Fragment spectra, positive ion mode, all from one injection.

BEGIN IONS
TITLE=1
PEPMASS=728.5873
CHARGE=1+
57.0694 441 C4H9+
69.0694 154 C5H9+
71.0850 875 C5H11+
83.0849 130 C6H11+
85.1005 999 C6H13+
89.0590 464
97.1000 166 C7H13+
99.1160 131 C7H15+
103.0742 177 C5H11O2+
111.1163 241 C8H15+
125.1312 131 C9H17+
129.0903 127 C7H13O2+
133.0851 297
147.1004 141 C7H15O3+
END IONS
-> Likely formula C38H78O11 ([M+NH4]+, ion C38H82NO11+). Likely class: Organooxygen compounds. Estimated probability 0.97. RT 10.9 min.
Chance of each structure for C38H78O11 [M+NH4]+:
CCCCCCCCCCCCCOCC(C)OCC(C)OCC(C)OCC(C)OCC(C)OCCOCCOCCOCCOCCO (18%)
other (82%)

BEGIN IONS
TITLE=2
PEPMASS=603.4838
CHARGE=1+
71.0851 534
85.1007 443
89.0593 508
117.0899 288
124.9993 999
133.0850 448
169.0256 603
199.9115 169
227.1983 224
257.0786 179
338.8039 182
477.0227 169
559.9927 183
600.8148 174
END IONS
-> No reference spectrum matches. No formula scored well. Fragments with one fitting formula: 89.0593 C4H9O2+, 85.1007 C6H13+, 71.0851 C5H11+. Often a marker: 89.0593 (polyethylene glycol unit); isomers are possible. RT 12.1 min.

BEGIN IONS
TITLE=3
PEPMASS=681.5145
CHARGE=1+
89.0591 75 C4H9O2+
133.0850 70
311.2929 999 C20H39O2+
337.3084 211 C22H41O2+
338.3119 287
END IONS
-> Tentatively CCCCCCCCCCCCCCCCCC(=O)OCCOCCOCCOCCOCCOCCOCCOCCOCCO or a related isomer (C36H72O11, [M+H]+). Estimated probability 0.50. RT 11.2 min.
Chance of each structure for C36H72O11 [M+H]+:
CCCCCCCCCCCCCCCCCC(=O)OCCOCCOCCOCCOCCOCCOCCOCCOCCO (50%)
other (50%)

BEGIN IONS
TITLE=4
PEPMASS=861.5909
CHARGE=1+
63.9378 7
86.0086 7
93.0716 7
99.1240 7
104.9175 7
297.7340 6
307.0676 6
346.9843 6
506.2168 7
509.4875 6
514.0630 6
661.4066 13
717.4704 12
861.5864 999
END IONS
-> Tentative composition C44H86NaO14+. This ion alone may not settle the call. RT 11.4 min.

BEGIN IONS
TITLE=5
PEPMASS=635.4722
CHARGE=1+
89.0593 66
133.0853 73
309.2777 999 C20H37O2+
525.5853 31
635.4692 121 C34H67O10+ precursor
END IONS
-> Tentatively CCCCCCCCC=CCCCCCCCC(=O)OCCOCCOCCOCCOCCOCCOCCOCCO or a related isomer (C34H66O10, [M+H]+). Likely class: Fatty Acyls. Estimated probability 0.63. RT 10.9 min.
Chance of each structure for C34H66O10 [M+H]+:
CCCCCCCCC=CCCCCCCCC(=O)OCCOCCOCCOCCOCCOCCOCCOCCO (63%)
other (37%)

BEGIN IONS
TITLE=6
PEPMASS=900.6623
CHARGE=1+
74.8814 46
74.8850 44
89.0595 93 C4H9O2+
133.0858 99
139.9134 44
227.1997 87 C14H27O2+
299.9903 46
318.9481 48
337.3092 999 C22H41O2+
341.4090 44
420.3958 45
482.3042 46 C33H40NO2+
484.2387 50
534.0679 51
END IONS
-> Likely formula C46H90O15 ([M+NH4]+, ion C46H94NO15+). A better scan would help confirm this. Estimated probability 0.90. RT 11.2 min.
Chance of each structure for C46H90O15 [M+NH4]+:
CCCCCCCCCCCC(=O)OCCOCCOCCOCCOCCOCCOCCOCCOCCOCCOCCOCCOC(=O)CCCCCCCCC (39%)
CCCCCCCCCCCCCC(=O)OCCOCCOCCOCCOCCOCCOCCOCCOCCOCCOCCOCCOC(=O)CCCCCCC (in silico) (6%)
other (55%)

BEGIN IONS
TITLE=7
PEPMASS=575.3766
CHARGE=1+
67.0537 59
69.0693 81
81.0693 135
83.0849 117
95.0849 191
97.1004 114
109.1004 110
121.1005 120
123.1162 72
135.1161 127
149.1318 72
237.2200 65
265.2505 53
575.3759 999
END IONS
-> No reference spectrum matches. Formula candidates: C30H55O10+ (93% of fragment height). Fragments with one fitting formula: 149.1318 C11H17+, 135.1161 C10H15+, 123.1162 C9H15+, 121.1005 C9H13+, 109.1004 C8H13+, 97.1004 C7H13+, 95.0849 C7H11+, 83.0849 C6H11+, 81.0693 C6H9+, 69.0693 C5H9+, 67.0537 C5H7+. RT 13.9 min.

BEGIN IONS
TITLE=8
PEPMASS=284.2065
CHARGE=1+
58.0011 56
89.0591 657 C4H9O2+ (loss of C8H21NO4)
90.0626 122
107.0695 83 C4H11O3+ (loss of C8H19NO3)
133.0854 738
134.0888 192
151.0960 106 C6H15O4+ (loss of C6H15NO2)
177.1107 144
178.1150 45
195.1234 80
228.1885 42
238.1273 42
239.1477 999 C10H23O6+ (loss of C2H7N)
270.8258 54
END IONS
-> Tentatively 3,6,9,12,15-Pentaoxaheptadecan-1-ol, CCOCCOCCOCCOCCOCCO (C12H26O6, [M+NH4]+). Estimated probability 0.53. RT 15.0 min.
Chance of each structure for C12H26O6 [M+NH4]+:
3,6,9,12,15-Pentaoxaheptadecan-1-ol, CCOCCOCCOCCOCCOCCO (53%)
other (47%)

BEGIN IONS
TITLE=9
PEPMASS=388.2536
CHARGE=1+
89.0590 636 C4H9O2+
96.8948 46
107.0694 48 C4H11O3+
125.1156 46
130.0861 82
133.0852 999
162.8988 52
177.1118 289 C8H17O4+
221.1373 75
257.2381 50
307.2632 54
358.9955 51
360.1047 47
371.2260 122 C16H35O9+ (loss of NH3)
END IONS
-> Likely Octaethylene glycol, OCCOCCOCCOCCOCCOCCOCCOCCO (C16H34O9, [M+NH4]+). Estimated probability 0.87. RT 14.7 min.
Chance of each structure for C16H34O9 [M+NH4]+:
Octaethylene glycol, OCCOCCOCCOCCOCCOCCOCCOCCO (87%)
other (13%)

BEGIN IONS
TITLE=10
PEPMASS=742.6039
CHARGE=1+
57.0694 327 C4H9+
59.0491 131 C3H7O+
69.0697 135 C5H9+
71.0850 954 C5H11+
85.1005 999 C6H13+
89.0590 500
103.0747 214 C5H11O2+
111.1163 271 C8H15+
117.0905 113 C6H13O2+
125.1318 203 C9H17+
131.1062 205 C7H15O2+
133.0849 297
147.1011 180 C7H15O3+
311.2927 994 C20H39O2+
END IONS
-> Tentatively CCCCCCCCCCCCCOCC(C)OCC(C)OCC(C)OCC(C)OCC(C)OCC(C)OCCOCCOCCOCCO or a related isomer (C39H80O11, [M+NH4]+). Likely class: Organooxygen compounds. Estimated probability 0.52. RT 11.1 min.
Chance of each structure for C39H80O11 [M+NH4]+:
CCCCCCCCCCCCCOCC(C)OCC(C)OCC(C)OCC(C)OCC(C)OCC(C)OCCOCCOCCOCCO (10%)
CCCCCCCCCCCCCCCOCC(C)OCC(C)OCC(C)OCC(C)OCCOCCOCCOCCOCCOCCO (4%)
CCCCCCCCCCCCCCOCC(C)OCC(C)OCC(C)OCC(C)OCC(C)OCCOCCOCCOCCOCCO (4%)
other (82%)

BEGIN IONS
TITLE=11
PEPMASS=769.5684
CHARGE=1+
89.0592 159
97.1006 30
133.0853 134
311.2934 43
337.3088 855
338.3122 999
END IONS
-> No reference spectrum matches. No formula scored well. Fragments with one fitting formula: 89.0592 C4H9O2+. Often a marker: 89.0592 (polyethylene glycol unit); isomers are possible. RT 11.2 min.

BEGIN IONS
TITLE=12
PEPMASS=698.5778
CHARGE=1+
57.0694 359 C4H9+
59.0493 150 C3H7O+
71.0850 999 C5H11+
85.1005 882 C6H13+
87.0803 140 C5H11O+
89.0589 339
97.1007 141 C7H13+
99.1167 127 C7H15+
103.0744 432 C5H11O2+
111.1164 252 C8H15+
113.1316 120 C8H17+
125.1317 251 C9H17+
147.1009 117 C7H15O3+
311.2942 392
END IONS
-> Tentative composition C37H80NO10+. Estimated probability 0.56. RT 11.2 min.
Chance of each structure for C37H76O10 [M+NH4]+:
CCCCCCCCCCCCCOCC(C)OCC(C)OCC(C)OCC(C)OCC(C)OCC(C)OCCOCCOCCO (19%)
CCCCCCCCCCCCCCCOCC(C)OCC(C)OCC(C)OCC(C)OCCOCCOCCOCCOCCO (5%)
CCCCCCCCCCCCCCOCC(C)OCC(C)OCC(C)OCC(C)OCC(C)OCCOCCOCCOCCO (4%)
other (72%)

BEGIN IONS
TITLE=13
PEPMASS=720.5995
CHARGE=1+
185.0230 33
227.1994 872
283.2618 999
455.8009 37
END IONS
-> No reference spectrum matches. Formula candidates: C40H82NO9+ (65% of fragment height). RT 13.8 min.

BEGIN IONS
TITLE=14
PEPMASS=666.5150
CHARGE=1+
171.1373 194 C10H19O2+
185.1528 729 C11H21O2+
199.1684 53 C12H23O2+
227.1997 999 C14H27O2+
241.2149 68 C15H29O2+
255.2312 48 C16H31O2+
311.2924 44 C20H39O2+
END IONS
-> Tentatively CCCCCCCCCCCC(=O)OCCOCCOCCOCCOCCOCCOCCOC(=O)CCCCCCCC or a related isomer (C35H68O10, [M+NH4]+). Estimated probability 0.52. RT 11.3 min.
Chance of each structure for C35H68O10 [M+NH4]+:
CCCCCCCCCCCC(=O)OCCOCCOCCOCCOCCOCCOCCOC(=O)CCCCCCCC (37%)
other (63%)

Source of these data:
Source given for the study: environmental samples
Mass spectrometer: LTQ Orbitrap Elite
Setting: pier ocean water
Latitude and longitude as deposited: 32.58 N, 117.14 W
Method: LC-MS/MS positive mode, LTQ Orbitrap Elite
Site: Imperial Beach
Material: seawater or river water
Extract: PPL solid-phase extraction
Title: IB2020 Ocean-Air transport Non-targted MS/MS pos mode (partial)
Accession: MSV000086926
